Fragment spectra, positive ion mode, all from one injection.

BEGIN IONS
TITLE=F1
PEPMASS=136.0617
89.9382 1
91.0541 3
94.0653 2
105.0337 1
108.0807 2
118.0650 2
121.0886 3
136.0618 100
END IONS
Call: Best ion formula, uncertain: C5H6N5+. Eluted at 8.7 min.

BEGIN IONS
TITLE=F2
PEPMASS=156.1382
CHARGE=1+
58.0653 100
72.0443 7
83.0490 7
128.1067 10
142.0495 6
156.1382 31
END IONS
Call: [M+H]+ of C9H17NO, probably Triacetonamine, CC1(C)CC(=O)CC(C)(C)N1. (p = 0.80). Eluted at 8.4 min.
Assigned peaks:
  58.0653 C3H8N+
  72.0443 C3H6NO+
  83.0490 C5H7O+
  128.1067 C7H14NO+
  156.1382 C9H18NO+ (precursor)
Possible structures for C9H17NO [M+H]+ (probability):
  Triacetonamine, CC1(C)CC(=O)CC(C)(C)N1 (80%)
  other (20%)

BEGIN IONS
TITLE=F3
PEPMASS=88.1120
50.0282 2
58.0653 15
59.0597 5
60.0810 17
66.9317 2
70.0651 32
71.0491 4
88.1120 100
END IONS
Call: C5H14N+; most likely C5H13N as [M+H]+. No structure assigned. Eluted at 8.4 min.

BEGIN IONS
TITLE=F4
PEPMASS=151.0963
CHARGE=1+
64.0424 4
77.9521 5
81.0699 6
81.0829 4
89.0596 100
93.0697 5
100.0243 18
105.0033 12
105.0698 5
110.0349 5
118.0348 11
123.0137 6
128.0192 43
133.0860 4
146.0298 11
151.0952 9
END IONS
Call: [M+H]+ of C6H14O4; a weak lead is Triethylene glycol, OCCOCCOCCO or something close to it. Class: Organooxygen compounds. (p = 0.52). Eluted at 8.2 min.
Assigned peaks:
  89.0596 C4H9O2+
  133.0860 C6H13O3+
  151.0952 C6H15O4+ (precursor)
Possible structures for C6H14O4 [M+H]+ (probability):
  Triethylene glycol, OCCOCCOCCO (46%)
  other (54%)

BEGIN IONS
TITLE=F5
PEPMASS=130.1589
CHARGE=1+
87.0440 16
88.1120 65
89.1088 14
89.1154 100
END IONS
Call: Ion formula C8H20N+; adduct and structure open. Some main peaks are unassigned, so the spectrum may be mixed. Eluted at 8.2 min.

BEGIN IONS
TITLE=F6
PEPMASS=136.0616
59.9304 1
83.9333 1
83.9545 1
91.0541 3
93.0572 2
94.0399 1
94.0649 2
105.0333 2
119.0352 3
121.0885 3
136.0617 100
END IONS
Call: Ion formula C5H6N5+; adduct and structure open. Eluted at 8.3 min.

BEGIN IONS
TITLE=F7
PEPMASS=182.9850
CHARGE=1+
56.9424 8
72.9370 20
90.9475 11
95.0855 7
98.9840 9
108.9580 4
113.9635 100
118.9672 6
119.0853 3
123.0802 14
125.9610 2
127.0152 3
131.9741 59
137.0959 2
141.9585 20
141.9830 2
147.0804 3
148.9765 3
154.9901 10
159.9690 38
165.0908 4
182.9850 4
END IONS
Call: Likely inorganic or metal-containing ion. (p = 0.80). Eluted at 8.4 min.

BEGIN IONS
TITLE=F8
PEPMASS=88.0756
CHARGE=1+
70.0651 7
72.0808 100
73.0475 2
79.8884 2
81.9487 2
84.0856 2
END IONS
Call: Ion formula C4H10NO+; adduct and structure open. Eluted at 8.7 min.

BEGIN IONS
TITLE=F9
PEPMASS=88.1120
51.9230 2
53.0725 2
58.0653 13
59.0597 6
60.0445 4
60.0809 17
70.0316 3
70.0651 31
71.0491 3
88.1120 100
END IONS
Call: C5H14N+; most likely C5H13N as [M+H]+. No structure assigned. Eluted at 8.5 min.

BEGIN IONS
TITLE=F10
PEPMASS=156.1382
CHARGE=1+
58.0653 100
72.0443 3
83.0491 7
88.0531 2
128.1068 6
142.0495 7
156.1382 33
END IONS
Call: [M+H]+ of C9H17NO, probably Triacetonamine, CC1(C)CC(=O)CC(C)(C)N1. (p = 0.80). Eluted at 8.6 min.
Assigned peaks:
  58.0653 C3H8N+
  83.0491 C5H7O+
  128.1068 C7H14NO+
  156.1382 C9H18NO+ (precursor)
Possible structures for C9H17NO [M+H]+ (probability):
  Triacetonamine, CC1(C)CC(=O)CC(C)(C)N1 (80%)
  other (20%)

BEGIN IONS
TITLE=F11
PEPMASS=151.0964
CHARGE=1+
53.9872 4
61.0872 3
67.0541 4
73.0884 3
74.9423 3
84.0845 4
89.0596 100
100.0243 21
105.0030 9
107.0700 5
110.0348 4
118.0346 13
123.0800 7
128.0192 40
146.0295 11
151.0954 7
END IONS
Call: [M+H]+ of C6H14O4; a weak lead is Triethylene glycol, OCCOCCOCCO or something close to it. Class: Organooxygen compounds. (p = 0.52). Eluted at 8.6 min.
Assigned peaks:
  89.0596 C4H9O2+
  107.0700 C4H11O3+
  151.0954 C6H15O4+ (precursor)
Possible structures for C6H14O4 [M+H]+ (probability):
  Triethylene glycol, OCCOCCOCCO (46%)
  other (54%)

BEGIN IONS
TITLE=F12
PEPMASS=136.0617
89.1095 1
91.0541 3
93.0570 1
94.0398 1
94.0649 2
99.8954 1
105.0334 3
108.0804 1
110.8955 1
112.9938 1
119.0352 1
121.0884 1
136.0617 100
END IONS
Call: Ion formula C5H6N5+; adduct and structure open. Eluted at 8.1 min.

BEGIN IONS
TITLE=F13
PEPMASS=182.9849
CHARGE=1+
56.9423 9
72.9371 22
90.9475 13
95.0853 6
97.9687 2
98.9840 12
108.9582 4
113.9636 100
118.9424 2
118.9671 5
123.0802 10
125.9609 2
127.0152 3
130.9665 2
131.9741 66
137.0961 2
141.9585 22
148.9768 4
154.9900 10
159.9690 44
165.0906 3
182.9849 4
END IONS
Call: Likely inorganic or metal-containing ion. (p = 0.80). Eluted at 8.3 min.

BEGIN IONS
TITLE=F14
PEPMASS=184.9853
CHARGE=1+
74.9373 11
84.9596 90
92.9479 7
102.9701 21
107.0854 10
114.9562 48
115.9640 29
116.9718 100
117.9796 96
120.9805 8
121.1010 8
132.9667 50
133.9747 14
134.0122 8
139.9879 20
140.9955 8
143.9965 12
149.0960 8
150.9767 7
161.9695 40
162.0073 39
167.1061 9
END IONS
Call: Likely inorganic or metal-containing ion. (p = 0.80). Eluted at 8.3 min.

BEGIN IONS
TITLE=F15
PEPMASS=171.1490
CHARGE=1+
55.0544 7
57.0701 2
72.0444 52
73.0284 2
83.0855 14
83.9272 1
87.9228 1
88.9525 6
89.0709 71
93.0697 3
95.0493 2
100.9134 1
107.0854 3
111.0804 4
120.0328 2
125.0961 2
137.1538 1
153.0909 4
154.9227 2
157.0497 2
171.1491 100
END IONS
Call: [M+H]+ of C9H18N2O; best candidate, uncertain: 3-Cyclohexyl-1,1-dimethylurea, CN(C)C(=O)NC1CCCCC1. (p = 0.54). Eluted at 8.6 min.
Assigned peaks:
  55.0544 C4H7+
  72.0444 C3H6NO+
  83.0855 C6H11+
  89.0709 C3H9N2O+
  107.0854 C8H11+
  111.0804 C7H11O+
  171.1491 C9H19N2O+ (precursor)
Possible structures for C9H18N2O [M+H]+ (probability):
  3-Cyclohexyl-1,1-dimethylurea, CN(C)C(=O)NC1CCCCC1 (54%)
  other (46%)

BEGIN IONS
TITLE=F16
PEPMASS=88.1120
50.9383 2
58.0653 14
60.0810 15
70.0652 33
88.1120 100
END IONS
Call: C5H14N+; most likely C5H13N as [M+H]+. No structure assigned. Eluted at 8.7 min.

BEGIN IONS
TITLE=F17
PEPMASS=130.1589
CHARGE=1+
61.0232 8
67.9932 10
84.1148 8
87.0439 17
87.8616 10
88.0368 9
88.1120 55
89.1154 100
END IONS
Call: Ion formula C8H20N+; adduct and structure open. Some main peaks are unassigned, so the spectrum may be mixed. Eluted at 8.6 min.

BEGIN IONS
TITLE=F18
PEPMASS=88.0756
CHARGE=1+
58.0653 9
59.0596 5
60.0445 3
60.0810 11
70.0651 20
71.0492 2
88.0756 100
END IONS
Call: Ion formula C4H10NO+; adduct and structure open. A better scan would help confirm this. (p = 0.98). Eluted at 8.2 min.
Assigned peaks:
  58.0653 C3H8N+
  60.0445 C2H6NO+
  60.0810 C3H10N+
  70.0651 C4H8N+
  71.0492 C4H7O+
  88.0756 C4H10NO+ (precursor)

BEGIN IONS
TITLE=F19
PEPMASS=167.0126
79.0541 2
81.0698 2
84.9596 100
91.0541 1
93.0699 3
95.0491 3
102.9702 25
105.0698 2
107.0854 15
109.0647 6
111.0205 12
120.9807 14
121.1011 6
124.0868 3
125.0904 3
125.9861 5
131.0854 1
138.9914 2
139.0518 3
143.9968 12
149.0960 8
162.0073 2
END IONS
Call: Likely inorganic or metal-containing ion. (p = 0.80). Eluted at 8.5 min.

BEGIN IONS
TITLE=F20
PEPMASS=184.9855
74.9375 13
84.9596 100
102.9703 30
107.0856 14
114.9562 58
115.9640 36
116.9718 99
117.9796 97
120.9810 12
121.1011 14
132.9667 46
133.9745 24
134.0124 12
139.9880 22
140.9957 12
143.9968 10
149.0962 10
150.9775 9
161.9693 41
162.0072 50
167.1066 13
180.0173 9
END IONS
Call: Likely inorganic or metal-containing ion. (p = 0.80). Eluted at 8.7 min.

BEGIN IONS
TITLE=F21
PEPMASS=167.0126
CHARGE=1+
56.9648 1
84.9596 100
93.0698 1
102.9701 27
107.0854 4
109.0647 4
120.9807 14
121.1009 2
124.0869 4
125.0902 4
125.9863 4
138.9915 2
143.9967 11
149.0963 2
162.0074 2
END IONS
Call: Likely inorganic or metal-containing ion. (p = 0.80). Eluted at 8.4 min.

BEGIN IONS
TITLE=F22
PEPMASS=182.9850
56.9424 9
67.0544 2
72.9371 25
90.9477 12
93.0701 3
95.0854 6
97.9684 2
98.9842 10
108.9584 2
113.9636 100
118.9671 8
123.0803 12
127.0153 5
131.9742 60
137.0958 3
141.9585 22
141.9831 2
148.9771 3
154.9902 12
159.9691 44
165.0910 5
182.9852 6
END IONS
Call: Likely inorganic or metal-containing ion. (p = 0.80). Eluted at 8.6 min.

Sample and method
Organism: Komagataella phaffii
Instrument: Q Exactive HF
Preparation in this study: Acquity HSS T3 reverse phase column (2.1 x 150 mm, 1.8 um); A: water 0.1% formic acid, B: 95% acetonitrile; Q Exactive HF, DDA, positive mode.
Method: reverse phase, positive mode, DDA, Q Exactive HF
Dataset: Komagataella phaffii metabolites RP ACN
Accession: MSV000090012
